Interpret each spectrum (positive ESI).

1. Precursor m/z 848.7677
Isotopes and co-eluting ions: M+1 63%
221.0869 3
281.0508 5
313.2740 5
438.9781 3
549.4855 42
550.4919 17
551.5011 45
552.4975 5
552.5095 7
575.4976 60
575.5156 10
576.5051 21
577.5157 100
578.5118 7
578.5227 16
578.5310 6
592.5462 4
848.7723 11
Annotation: Best ion formula, uncertain: C53H102NO6+. The call may need more than this one scan. Retention 16.7 min. Energy setting: 15.

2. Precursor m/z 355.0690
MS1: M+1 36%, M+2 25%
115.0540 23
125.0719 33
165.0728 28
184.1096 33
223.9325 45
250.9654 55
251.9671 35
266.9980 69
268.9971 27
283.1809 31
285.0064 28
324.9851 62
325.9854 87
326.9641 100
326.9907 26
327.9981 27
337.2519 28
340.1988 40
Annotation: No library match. Formula: undetermined. Low-mass fragments fit 115.0540 C9H7+. Retention 17.8 min. Energy setting: 15.

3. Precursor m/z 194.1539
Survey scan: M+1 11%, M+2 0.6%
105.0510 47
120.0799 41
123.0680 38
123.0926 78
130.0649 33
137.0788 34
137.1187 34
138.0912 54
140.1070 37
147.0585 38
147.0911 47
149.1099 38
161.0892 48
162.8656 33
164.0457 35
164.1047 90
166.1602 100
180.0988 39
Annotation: Best ion formula, uncertain: C12H20NO+. A better scan would help confirm this. Some main peaks are unassigned, so the spectrum may be mixed. Retention 17.8 min. Energy setting: 15.

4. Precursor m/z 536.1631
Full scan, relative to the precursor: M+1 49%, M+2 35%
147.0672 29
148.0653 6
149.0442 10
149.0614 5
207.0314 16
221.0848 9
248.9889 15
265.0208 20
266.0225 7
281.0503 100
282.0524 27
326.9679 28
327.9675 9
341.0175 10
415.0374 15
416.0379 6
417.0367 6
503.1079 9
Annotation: Likely siloxane background ion. Retention 16.4 min. Energy setting: 15.

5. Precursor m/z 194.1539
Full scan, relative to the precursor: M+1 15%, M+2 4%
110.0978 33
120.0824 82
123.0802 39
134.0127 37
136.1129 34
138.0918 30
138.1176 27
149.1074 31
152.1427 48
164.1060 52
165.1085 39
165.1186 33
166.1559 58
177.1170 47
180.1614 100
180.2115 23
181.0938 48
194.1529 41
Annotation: Best ion formula, uncertain: C12H20NO+. A better scan would help confirm this. Some main peaks are unassigned, so the spectrum may be mixed. Retention 17.5 min. Energy setting: 15.

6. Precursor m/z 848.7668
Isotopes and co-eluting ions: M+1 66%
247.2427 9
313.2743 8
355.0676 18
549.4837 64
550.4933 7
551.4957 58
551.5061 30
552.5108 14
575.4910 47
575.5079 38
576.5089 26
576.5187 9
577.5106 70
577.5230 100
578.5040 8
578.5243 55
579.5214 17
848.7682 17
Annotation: Best ion formula, uncertain: C53H102NO6+. The call may need more than this one scan. Retention 17.5 min. Energy setting: 15.

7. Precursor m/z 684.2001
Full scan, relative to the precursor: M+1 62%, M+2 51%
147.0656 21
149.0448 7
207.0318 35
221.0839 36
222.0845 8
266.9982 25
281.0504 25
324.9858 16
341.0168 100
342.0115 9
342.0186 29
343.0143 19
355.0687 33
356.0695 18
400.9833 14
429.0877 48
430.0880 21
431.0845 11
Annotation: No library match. Formula: undetermined. Low-mass fragments fit 149.0448 C5H9O5+, 147.0656 C6H11O4+. Retention 16.4 min. Energy setting: 15.

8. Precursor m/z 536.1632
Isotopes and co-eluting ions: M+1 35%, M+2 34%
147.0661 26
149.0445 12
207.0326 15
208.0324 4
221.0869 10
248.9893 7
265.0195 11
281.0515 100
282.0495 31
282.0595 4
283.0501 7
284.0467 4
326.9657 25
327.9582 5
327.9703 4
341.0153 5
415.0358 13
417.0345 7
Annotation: Likely siloxane background ion. Retention 17.5 min. Energy setting: 15.

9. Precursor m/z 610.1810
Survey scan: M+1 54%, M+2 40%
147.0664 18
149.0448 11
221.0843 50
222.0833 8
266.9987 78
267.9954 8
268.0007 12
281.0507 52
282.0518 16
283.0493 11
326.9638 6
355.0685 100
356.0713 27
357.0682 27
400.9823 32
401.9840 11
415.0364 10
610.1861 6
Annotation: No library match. Formula: undetermined. Low-mass fragments fit 149.0448 C5H9O5+, 147.0664 C7H7N4+. Retention 17.5 min. Energy setting: 15.

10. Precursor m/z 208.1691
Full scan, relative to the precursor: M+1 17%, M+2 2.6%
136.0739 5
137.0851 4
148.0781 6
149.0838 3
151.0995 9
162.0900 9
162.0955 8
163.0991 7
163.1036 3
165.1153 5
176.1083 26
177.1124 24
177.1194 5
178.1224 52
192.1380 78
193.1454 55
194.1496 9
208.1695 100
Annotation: Best ion formula, uncertain: C13H22NO+. This ion alone may not settle the call. Retention 17.1 min. Energy setting: 15.
Peak assignments: 208.1695: C13H22NO+ precursor; 192.1380: C12H18NO+ loss of CH4; 178.1224: C11H16NO+ loss of C2H6; 151.0995: C9H13NO+•

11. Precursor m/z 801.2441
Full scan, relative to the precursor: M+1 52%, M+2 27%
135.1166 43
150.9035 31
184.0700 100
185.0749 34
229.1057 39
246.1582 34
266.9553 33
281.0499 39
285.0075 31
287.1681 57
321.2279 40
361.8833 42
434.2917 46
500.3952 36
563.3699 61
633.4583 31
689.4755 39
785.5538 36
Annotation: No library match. Formula: undetermined. Low-mass fragments fit 135.1166 C10H15+. Retention 17.4 min. Energy setting: 15.

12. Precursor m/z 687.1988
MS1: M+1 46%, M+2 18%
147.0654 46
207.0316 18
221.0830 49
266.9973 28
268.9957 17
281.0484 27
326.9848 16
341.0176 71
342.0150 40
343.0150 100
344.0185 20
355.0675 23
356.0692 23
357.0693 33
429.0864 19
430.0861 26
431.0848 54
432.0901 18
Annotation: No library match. Formula: undetermined. Low-mass fragments fit 147.0654 C6H11O4+. Retention 16.8 min. Energy setting: 15.

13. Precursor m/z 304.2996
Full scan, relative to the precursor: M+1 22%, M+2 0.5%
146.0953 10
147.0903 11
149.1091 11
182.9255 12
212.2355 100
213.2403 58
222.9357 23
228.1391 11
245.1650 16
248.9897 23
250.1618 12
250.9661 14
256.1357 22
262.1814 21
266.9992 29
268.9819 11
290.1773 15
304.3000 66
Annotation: Best ion formula, uncertain: C21H38N+. A better scan would help confirm this. Some main peaks are unassigned, so the spectrum may be mixed. Retention 16.4 min. Energy setting: 15.

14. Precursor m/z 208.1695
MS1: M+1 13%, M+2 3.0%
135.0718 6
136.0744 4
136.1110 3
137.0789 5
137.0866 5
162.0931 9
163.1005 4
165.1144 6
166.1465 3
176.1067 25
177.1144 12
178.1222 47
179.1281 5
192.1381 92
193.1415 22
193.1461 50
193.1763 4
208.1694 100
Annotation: Best ion formula, uncertain: C13H22NO+. Retention 16.8 min. Energy setting: 15.
Peak assignments: 208.1694: C13H22NO+ precursor; 193.1461: C12H19NO+•; 192.1381: C12H18NO+ loss of CH4; 178.1222: C11H16NO+ loss of C2H6
Chance of each structure for C13H21NO [M+H]+: CC(C)(C)c1ccc(O)c(C(C)(C)C)n1 (in silico): 0.13; other: 0.87

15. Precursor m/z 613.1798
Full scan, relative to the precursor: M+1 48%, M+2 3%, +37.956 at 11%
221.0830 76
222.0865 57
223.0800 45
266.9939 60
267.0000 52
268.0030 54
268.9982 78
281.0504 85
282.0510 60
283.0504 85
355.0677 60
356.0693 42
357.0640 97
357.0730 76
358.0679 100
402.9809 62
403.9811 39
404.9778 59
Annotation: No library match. Formula: undetermined. Retention 17.3 min. Energy setting: 15.

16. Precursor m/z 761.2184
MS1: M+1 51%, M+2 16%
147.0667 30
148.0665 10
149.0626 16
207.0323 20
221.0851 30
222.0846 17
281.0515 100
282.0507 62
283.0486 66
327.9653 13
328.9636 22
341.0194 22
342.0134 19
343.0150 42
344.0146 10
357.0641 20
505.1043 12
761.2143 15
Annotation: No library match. Formula: undetermined. Low-mass fragments fit 147.0667 C7H7N4+. Retention 16.7 min. Energy setting: 15.

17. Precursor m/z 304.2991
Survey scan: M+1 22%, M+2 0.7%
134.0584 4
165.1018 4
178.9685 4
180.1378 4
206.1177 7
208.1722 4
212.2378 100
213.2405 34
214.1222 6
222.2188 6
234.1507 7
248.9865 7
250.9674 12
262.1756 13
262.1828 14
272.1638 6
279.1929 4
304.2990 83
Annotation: [M]+ of C21H38N; a weak lead is Benzododecinium, CCCCCCCCCCCC[N+](C)(C)Cc1ccccc1 or something close to it. Likely class: Benzene and substituted derivatives. Retention 17.8 min. Energy setting: 15.
Peak assignments: 304.2990: C21H38N+ precursor; 212.2378: C14H30N+ loss of C7H8
Chance of each structure for C21H38N [M]+: Benzododecinium, CCCCCCCCCCCC[N+](C)(C)Cc1ccccc1: 0.58; other: 0.42

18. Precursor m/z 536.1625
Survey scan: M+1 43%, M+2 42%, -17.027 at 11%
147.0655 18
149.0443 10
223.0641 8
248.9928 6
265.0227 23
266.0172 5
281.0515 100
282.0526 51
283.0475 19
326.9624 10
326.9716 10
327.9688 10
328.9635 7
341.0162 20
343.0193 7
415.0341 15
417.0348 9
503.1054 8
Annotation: Likely siloxane background ion. Retention 16.9 min. Energy setting: 15.

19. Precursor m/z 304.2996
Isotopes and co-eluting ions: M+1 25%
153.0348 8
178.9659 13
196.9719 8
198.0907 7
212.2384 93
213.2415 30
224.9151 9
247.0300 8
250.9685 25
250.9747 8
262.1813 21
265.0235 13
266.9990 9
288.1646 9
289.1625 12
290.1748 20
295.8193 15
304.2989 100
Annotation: The ion is C21H38N+. A better scan would help confirm this. Retention 16.9 min. Energy setting: 15.

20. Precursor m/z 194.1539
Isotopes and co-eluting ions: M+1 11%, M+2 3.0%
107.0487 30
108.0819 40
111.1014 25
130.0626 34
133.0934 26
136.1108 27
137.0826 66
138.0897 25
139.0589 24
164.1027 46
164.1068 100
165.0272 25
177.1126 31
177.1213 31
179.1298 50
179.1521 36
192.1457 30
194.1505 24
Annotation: Best ion formula, uncertain: C12H20NO+. A better scan would help confirm this. Some main peaks are unassigned, so the spectrum may be mixed. Retention 16.9 min. Energy setting: 15.

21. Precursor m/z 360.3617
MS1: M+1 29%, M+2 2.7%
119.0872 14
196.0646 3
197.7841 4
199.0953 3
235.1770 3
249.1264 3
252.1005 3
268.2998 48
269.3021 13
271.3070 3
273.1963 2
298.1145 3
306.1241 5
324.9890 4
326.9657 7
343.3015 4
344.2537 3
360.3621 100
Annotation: [M]+ of C25H46N; a weak lead is Cetalkonium, CCCCCCCCCCCCCCCC[N+](C)(C)Cc1ccccc1 or something close to it. Retention 17.3 min. Energy setting: 15.
Peak assignments: 360.3621: C25H46N+ precursor; 268.2998: C18H38N+ loss of C7H8
Chance of each structure for C25H46N [M]+: Cetalkonium, CCCCCCCCCCCCCCCC[N+](C)(C)Cc1ccccc1: 0.58; other: 0.42

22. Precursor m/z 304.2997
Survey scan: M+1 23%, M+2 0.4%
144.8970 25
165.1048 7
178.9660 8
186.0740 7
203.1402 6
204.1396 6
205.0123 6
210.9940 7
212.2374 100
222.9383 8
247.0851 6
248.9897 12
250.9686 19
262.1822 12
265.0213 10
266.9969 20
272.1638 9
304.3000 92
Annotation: [M]+ of C21H38N; a weak lead is Benzododecinium, CCCCCCCCCCCC[N+](C)(C)Cc1ccccc1 or something close to it. Likely class: Benzene and substituted derivatives. A better scan would help confirm this. Retention 16.7 min. Energy setting: 15.
Peak assignments: 304.3000: C21H38N+ precursor; 212.2374: C14H30N+ loss of C7H8
Chance of each structure for C21H38N [M]+: Benzododecinium, CCCCCCCCCCCC[N+](C)(C)Cc1ccccc1: 0.52; benzyl-octyl-dipropylazanium, CCCCCCCC[N+](CCC)(CCC)Cc1ccccc1: 0.03; other: 0.45

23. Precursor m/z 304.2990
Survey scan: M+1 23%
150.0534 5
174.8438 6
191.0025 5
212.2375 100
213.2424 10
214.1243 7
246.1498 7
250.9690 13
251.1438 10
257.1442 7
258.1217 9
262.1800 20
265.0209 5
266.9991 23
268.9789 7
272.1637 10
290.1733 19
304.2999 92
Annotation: [M]+ of C21H38N; a weak lead is Benzododecinium, CCCCCCCCCCCC[N+](C)(C)Cc1ccccc1 or something close to it. Likely class: Benzene and substituted derivatives. Retention 17.2 min. Energy setting: 15.
Peak assignments: 304.2999: C21H38N+ precursor; 212.2375: C14H30N+ loss of C7H8
Chance of each structure for C21H38N [M]+: Benzododecinium, CCCCCCCCCCCC[N+](C)(C)Cc1ccccc1: 0.58; other: 0.42

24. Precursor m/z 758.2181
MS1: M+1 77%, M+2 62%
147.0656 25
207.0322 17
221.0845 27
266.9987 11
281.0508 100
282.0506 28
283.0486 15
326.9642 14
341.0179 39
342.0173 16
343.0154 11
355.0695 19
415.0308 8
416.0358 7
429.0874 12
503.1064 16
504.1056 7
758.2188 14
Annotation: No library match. Formula: undetermined. Low-mass fragments fit 147.0656 C6H11O4+. Retention 16.5 min. Energy setting: 15.

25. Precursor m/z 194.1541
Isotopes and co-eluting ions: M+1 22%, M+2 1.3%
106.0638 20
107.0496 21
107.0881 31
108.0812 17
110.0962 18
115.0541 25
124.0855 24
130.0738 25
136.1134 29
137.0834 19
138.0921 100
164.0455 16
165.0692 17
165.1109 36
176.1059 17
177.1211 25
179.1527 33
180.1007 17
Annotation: Best ion formula, uncertain: C12H20NO+. A better scan would help confirm this. Some main peaks are unassigned, so the spectrum may be mixed. Retention 16.6 min. Energy setting: 15.

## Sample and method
Mass spectrometer: Waters SYNAPT G2-S
